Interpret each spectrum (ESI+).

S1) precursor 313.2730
55.054, 11 C4H7+ | 57.033, 37 C3H5O+ | 57.070, 100 C4H9+ | 58.073, 26 | 67.054, 11 C5H7+ |
69.069, 13 C5H9+ | 71.085, 55 C5H11+ | 72.088, 19 | 81.069, 15 C6H9+ | 82.073, 7 |
83.085, 13 C6H11+ | 85.101, 28 C6H13+ | 86.104, 12 | 95.085, 22 C7H11+ | 96.088, 12 |
109.101, 9 C8H13+ | 110.104, 7 | 258.250, 7
-> Tentatively the lipid MG 16:0 (C19H38O4, [M+H-H2O]+). Confidence 0.50. RT = 13.6 min

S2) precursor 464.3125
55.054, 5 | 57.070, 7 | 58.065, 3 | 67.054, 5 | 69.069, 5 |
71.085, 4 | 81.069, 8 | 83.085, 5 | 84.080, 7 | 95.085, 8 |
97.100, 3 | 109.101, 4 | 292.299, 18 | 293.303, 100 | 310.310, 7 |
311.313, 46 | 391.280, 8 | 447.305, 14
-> Composition C23H47NO6P+; not identified further. RT = 13.6 min

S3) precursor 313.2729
55.054, 11 C4H7+ | 57.033, 37 C3H5O+ | 57.070, 100 C4H9+ | 58.073, 44 | 69.069, 18 C5H9+ |
71.085, 62 C5H11+ | 72.088, 27 | 81.069, 21 C6H9+ | 83.085, 20 C6H11+ | 84.088, 11 |
85.101, 32 C6H13+ | 86.104, 13 | 95.085, 27 C7H11+ | 96.088, 14 | 97.100, 11 C7H13+ |
109.100, 14 C8H13+ | 301.059, 33 | 305.217, 16
-> Likely the lipid MG 16:0 (C19H38O4, [M+H-H2O]+). Confidence 0.89. RT = 13.6 min

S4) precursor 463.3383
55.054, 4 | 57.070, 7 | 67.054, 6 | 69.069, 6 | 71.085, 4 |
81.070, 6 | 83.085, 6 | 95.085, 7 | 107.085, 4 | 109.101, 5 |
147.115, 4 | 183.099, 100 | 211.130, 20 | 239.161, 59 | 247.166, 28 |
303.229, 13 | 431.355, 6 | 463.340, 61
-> Low-mass fragments fit 109.101 C8H13+, 95.085 C7H11+, 83.085 C6H11+, 81.070 C6H9+, 69.069 C5H9+, 67.054 C5H7+, 57.070 C4H9+. Formula: undetermined. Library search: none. RT = 13.6 min

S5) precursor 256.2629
55.054, 47 C4H7+ | 57.069, 100 C4H9+ loss of C12H25NO | 67.054, 34 C5H7+ loss of C11H27NO | 69.069, 33 C5H9+ loss of C11H25NO | 71.085, 32 C5H11+ loss of C11H23NO |
81.069, 32 C6H9+ loss of C10H25NO | 88.075, 34 | 93.069, 24 C7H9+ loss of C9H25NO | 95.085, 45 C7H11+ loss of C9H23NO | 104.106, 70 |
108.044, 60 | 109.101, 27 C8H13+ loss of C8H21NO | 119.085, 25 | 125.070, 76 | 131.085, 29 |
145.101, 30 | 159.117, 32 | 240.086, 51
-> Ion formula probably C16H34NO+. Confidence 0.70. RT = 13.6 min

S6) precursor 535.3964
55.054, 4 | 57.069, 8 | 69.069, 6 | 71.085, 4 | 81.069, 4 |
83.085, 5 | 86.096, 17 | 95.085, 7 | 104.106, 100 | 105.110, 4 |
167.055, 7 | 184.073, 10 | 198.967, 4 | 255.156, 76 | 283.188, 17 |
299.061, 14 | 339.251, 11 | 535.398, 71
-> Low-mass fragments fit 167.055 C6H7N4O2+, 104.106 C5H14NO+, 95.085 C7H11+, 86.096 C5H12N+, 83.085 C6H11+, 69.069 C5H9+, 57.069 C4H9+. Possible markers: 104.106 (choline). Formula: undetermined. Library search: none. RT = 13.6 min

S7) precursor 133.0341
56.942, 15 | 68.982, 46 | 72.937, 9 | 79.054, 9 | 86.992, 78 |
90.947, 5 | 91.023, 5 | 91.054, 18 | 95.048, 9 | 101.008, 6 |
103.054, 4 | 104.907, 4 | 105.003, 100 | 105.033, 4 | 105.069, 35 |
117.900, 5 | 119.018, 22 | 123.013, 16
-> Likely magnesium adduct ion: MgC3H9O4+. Confidence 0.97. RT = 13.6 min

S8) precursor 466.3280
55.054, 17 C4H7+ | 57.069, 29 C4H9+ | 62.060, 100 C2H8NO+ | 69.069, 34 C5H9+ | 71.085, 18 C5H11+ |
75.044, 18 C3H7O2+ | 81.069, 21 C6H9+ | 83.085, 29 C6H11+ | 95.085, 17 C7H11+ | 97.100, 30 C7H13+ |
98.983, 41 H4O4P+ | 109.101, 10 C8H13+ | 111.116, 15 C8H15+ | 155.009, 11 C3H8O5P+ | 173.020, 30 C3H10O6P+ |
228.971, 12 | 246.979, 12 | 313.204, 22
-> C23H49NO6P+; most likely C23H48NO6P as [M+H]+. No structure assigned. Likely class: Glycerophospholipids. Confidence 0.97. RT = 13.7 min

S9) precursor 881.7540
55.054, 23 C4H7+ | 57.070, 44 C4H9+ | 67.054, 43 C5H7+ | 69.069, 45 C5H9+ | 71.085, 32 C5H11+ |
81.069, 52 C6H9+ | 83.085, 42 C6H11+ | 85.101, 19 C6H13+ | 95.085, 68 C7H11+ | 97.101, 28 C7H13+ |
109.101, 32 C8H13+ | 121.101, 24 C9H13+ | 135.116, 24 C10H15+ | 577.517, 45 C37H69O4+ | 599.500, 41 C39H67O4+ |
603.530, 22 | 625.515, 35 C39H70NaO4+ | 881.753, 100 C55H102NaO6+ (precursor)
-> C55H102NaO6+; most likely C55H102O6 as [M+Na]+. No structure assigned. Likely class: Glycerolipids. Confidence 0.90. RT = 13.7 min

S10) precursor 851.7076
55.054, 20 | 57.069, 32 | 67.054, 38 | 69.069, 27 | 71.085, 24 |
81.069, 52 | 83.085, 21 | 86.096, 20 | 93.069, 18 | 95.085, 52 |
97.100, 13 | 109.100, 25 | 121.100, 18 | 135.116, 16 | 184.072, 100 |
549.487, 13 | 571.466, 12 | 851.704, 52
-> Low-mass fragments fit 135.116 C10H15+, 121.100 C9H13+, 109.100 C8H13+, 97.100 C7H13+, 95.085 C7H11+, 93.069 C7H9+, 86.096 C5H12N+, 83.085 C6H11+, 81.069 C6H9+, 71.085 C5H11+, 69.069 C5H9+, 67.054 C5H7+, 57.069 C4H9+, 55.054 C4H7+. Formula: undetermined. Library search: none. RT = 13.7 min

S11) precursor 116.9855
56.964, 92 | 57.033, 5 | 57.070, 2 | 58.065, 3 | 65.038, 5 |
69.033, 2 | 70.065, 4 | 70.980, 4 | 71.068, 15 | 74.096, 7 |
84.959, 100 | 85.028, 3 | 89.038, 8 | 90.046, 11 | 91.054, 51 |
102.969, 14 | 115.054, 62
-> Likely inorganic or metal-containing ion. Confidence 0.80. RT = 13.7 min

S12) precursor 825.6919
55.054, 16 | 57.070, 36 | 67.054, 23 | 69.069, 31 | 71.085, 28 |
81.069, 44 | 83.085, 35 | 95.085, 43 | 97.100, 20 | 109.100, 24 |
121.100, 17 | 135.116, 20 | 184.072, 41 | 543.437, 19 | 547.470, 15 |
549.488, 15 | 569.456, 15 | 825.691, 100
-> Low-mass fragments fit 135.116 C10H15+, 121.100 C9H13+, 109.100 C8H13+, 97.100 C7H13+, 95.085 C7H11+, 83.085 C6H11+, 81.069 C6H9+, 71.085 C5H11+, 69.069 C5H9+, 67.054 C5H7+, 57.070 C4H9+, 55.054 C4H7+. Formula: undetermined. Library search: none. RT = 13.7 min

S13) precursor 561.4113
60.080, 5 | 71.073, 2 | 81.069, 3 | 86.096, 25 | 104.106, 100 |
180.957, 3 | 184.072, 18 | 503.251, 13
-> Low-mass fragments fit 104.106 C5H14NO+, 86.096 C5H12N+. Possible markers: 104.106 (choline). Formula: undetermined. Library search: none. RT = 13.7 min

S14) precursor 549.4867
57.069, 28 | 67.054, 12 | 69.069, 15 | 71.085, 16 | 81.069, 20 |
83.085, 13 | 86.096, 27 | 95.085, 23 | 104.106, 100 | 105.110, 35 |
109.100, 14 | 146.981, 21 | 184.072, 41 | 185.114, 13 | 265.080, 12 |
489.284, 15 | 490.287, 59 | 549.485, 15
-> Low-mass fragments fit 109.100 C8H13+, 104.106 C5H14NO+, 95.085 C7H11+, 86.096 C5H12N+, 83.085 C6H11+, 81.069 C6H9+, 71.085 C5H11+, 69.069 C5H9+, 67.054 C5H7+, 57.069 C4H9+. Possible markers: 104.106 (choline). Formula: undetermined. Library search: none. RT = 13.7 min

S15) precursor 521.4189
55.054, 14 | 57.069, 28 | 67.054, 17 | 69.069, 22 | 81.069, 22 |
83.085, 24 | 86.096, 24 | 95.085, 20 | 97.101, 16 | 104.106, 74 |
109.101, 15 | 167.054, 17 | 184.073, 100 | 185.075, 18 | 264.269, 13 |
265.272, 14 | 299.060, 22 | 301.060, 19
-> Low-mass fragments fit 109.101 C8H13+, 104.106 C5H14NO+, 97.101 C7H13+, 95.085 C7H11+, 86.096 C5H12N+, 83.085 C6H11+, 81.069 C6H9+, 69.069 C5H9+, 67.054 C5H7+, 57.069 C4H9+, 55.054 C4H7+. Possible markers: 104.106 (choline). Formula: undetermined. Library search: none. RT = 13.7 min

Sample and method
Organism: Homo sapiens
Instrument: Orbitrap Fusion Lumos
Run details: material: plasma (NIST SRM 1950); extract: cold ethanol protein precipitation; method: C18 HSS T3, positive mode
Dataset: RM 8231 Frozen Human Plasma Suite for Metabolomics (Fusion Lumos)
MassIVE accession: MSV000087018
